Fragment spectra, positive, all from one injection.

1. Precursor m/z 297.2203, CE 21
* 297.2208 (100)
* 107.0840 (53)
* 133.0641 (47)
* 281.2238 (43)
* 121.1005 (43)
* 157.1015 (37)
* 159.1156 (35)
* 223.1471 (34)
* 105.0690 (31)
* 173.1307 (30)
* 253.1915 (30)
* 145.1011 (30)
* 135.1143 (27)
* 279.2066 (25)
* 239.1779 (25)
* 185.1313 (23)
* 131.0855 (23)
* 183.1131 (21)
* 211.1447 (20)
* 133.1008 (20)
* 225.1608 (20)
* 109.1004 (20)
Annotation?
Best ion formula, uncertain: C21H29O+. Observed at 430 s.
Peaks: 297.2208: C21H29O+ (precursor); 239.1779: C18H23+; 223.1471: C17H19+; 185.1313: C14H17+; 173.1307: C13H17+; 159.1156: C12H15+; 145.1011: C11H13+; 133.1008: C10H13+; 133.0641: C9H9O+; 131.0855: C10H11+; 121.1005: C9H13+; 109.1004: C8H13+; 107.0840: C8H11+; 105.0690: C8H9+

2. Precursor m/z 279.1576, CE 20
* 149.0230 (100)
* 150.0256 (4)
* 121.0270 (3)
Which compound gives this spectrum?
Likely formula C16H22O4 ([M+H]+, ion C16H23O4+). Observed at 429 s.
Peaks: 149.0230: C8H5O3+
Ranked candidates for C16H22O4 [M+H]+: Dibutyl phthalate, CCCCOC(=O)c1ccccc1C(=O)OCCCC: 0.30; Diisobutyl phthalate, CC(C)COC(=O)c1ccccc1C(=O)OCC(C)C: 0.03; none of these: 0.67

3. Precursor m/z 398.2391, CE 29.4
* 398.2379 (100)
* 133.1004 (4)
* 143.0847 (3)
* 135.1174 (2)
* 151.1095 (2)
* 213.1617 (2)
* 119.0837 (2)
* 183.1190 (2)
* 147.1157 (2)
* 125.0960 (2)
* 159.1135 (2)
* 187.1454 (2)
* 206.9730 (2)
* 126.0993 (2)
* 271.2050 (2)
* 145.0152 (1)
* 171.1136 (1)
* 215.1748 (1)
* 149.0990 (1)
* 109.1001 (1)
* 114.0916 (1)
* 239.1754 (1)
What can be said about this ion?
Tentatively CC(C)(C)C(=O)Nc1cc(NC(=O)C(C)(C)C)cc(NC(=O)C(C)(C)C)c1 (C21H33N3O3, [M+Na]+). Likely class: Benzene and substituted derivatives. Another ion of the same compound would help confirm this. Observed at 430 s.
Peaks: 398.2379: C21H33N3NaO3+ (precursor); 271.2050: C19H27O+; 213.1617: C16H21+; 151.1095: C8H13N3+•; 147.1157: C11H15+; 143.0847: C11H11+; 133.1004: C10H13+; 126.0993: C4H13N3Na+; 125.0960: C8H13O+; 114.0916: C6H12NO+; 109.1001: C8H13+

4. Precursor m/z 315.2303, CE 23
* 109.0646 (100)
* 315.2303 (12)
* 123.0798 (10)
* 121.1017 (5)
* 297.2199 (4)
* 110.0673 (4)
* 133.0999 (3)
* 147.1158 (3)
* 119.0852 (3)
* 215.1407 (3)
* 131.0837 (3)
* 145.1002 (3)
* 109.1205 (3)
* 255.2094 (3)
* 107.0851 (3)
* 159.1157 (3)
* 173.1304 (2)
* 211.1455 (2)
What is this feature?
Tentatively progesterone, CC(=O)C1CCC2C3CCC4=CC(=O)CCC4(C)C3CCC12C (C21H30O2, [M+H]+). Likely class: Steroids and steroid derivatives. Observed at 437 s.
Peaks: 315.2303: C21H31O2+ (precursor); 123.0798: C8H11O+; 109.0646: C7H9O+
Ranked candidates for C21H30O2 [M+H]+: progesterone, CC(=O)C1CCC2C3CCC4=CC(=O)CCC4(C)C3CCC12C: 0.59; C=C1CCC(O)CC1=CC=C1CCCC2(C)C(C(C)=O)CCC12: 0.08; CC(=O)C1CCC2C1CCC1(C)C2CCC2=CC(=O)CCC21C: 0.07; CC(C)C12CCC3C(CCC4=CC(=O)CCC43C)C1CCC2=O: 0.04; none of these: 0.22

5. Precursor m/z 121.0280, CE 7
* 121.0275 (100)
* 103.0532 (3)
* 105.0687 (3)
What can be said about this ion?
Composition C7H5O2+; not identified further. May be an in-source fragment. Observed at 426 s.

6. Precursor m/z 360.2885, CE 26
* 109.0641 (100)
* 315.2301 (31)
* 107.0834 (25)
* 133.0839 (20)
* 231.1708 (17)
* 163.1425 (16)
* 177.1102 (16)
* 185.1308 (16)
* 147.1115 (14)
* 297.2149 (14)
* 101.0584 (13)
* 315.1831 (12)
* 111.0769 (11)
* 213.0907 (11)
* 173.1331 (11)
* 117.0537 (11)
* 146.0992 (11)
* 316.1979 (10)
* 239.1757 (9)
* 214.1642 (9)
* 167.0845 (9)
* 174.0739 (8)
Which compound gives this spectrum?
Best ion formula, uncertain: C23H38NO2+. Some main peaks are unassigned, so the spectrum may be mixed. Observed at 426 s.

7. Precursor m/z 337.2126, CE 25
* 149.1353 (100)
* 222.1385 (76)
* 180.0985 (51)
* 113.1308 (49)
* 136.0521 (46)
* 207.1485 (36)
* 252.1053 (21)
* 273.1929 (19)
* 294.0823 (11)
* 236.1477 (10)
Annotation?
Composition C21H30NaO2+; not identified further. Another ion of the same compound would help confirm this. Observed at 426 s.

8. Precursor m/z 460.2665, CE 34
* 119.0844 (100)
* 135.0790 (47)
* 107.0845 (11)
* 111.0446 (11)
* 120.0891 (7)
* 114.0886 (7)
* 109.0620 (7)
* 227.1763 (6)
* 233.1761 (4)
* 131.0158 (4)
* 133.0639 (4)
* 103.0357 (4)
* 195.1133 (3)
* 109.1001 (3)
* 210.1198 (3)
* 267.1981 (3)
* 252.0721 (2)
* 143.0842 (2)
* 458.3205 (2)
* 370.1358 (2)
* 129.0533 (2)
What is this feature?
Best ion formula, uncertain: C26H38NO6+. Observed at 430 s.
Peaks: 135.0790: C9H11O+; 119.0844: C9H11+; 107.0845: C8H11+

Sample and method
Source: Homo sapiens
Mass spectrometer: Agilent 6550 QTOF
This injection: clinical group: unexplained infertility; material: follicular fluid; method: RPLC positive mode; sample source: Follicular fluid; fertility status: UI
Dataset: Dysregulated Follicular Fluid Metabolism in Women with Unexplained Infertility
